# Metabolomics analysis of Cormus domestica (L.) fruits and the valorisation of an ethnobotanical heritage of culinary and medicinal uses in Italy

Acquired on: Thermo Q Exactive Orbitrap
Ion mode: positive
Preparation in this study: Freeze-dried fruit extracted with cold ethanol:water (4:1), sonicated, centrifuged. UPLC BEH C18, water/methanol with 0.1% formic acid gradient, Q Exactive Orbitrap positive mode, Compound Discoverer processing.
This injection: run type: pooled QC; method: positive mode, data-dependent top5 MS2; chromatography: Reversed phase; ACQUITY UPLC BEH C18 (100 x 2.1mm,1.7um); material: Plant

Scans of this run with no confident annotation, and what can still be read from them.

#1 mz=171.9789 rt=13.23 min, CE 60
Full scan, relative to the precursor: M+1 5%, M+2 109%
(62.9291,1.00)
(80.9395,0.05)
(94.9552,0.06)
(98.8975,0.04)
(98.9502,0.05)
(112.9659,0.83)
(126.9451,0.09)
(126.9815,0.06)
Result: Reads as inorganic or metal-containing ion. Confidence 0.80.

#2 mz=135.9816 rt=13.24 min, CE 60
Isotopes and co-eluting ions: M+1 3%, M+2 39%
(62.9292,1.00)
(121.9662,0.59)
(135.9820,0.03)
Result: Reads as inorganic or metal-containing ion. Confidence 0.80.

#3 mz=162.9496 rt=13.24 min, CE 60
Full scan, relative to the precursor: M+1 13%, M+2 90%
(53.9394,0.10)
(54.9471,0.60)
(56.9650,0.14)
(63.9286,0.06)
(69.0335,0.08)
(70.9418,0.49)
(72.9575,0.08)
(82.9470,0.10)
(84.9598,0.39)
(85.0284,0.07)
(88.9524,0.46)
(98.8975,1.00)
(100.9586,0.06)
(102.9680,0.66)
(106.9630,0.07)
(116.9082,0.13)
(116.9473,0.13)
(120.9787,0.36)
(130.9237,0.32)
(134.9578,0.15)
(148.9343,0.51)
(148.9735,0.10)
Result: Reads as inorganic or metal-containing ion. Confidence 0.80.

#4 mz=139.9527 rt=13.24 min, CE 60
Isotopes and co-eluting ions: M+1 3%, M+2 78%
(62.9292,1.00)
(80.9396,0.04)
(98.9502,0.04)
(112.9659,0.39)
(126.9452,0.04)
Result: Reads as inorganic or metal-containing ion. Confidence 0.80.

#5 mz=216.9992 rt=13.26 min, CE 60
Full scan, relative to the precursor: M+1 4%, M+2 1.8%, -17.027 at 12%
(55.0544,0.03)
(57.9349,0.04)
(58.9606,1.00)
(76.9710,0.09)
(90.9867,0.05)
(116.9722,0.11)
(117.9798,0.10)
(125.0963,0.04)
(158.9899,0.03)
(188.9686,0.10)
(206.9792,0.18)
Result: Reads as inorganic or metal-containing ion. Confidence 0.80.

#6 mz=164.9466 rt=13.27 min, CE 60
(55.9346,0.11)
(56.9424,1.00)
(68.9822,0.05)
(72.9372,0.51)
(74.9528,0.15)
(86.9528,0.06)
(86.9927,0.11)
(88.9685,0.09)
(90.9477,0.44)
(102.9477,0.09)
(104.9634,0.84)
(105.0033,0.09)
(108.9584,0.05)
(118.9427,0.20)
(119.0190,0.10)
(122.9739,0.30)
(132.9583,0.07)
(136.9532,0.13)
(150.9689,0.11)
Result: Reads as inorganic or metal-containing ion. Confidence 0.80. The spectrum may be mixed.

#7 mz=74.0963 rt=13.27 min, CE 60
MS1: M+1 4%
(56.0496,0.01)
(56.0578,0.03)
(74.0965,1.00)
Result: Best ion formula, uncertain: C4H12N+. This scan alone may not settle the call.

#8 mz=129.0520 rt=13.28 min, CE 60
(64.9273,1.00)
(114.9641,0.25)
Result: The ion is C4H10NaO3+. This scan alone may not settle the call. Much of the strong signal is not assigned to this ion. The spectrum may be mixed.
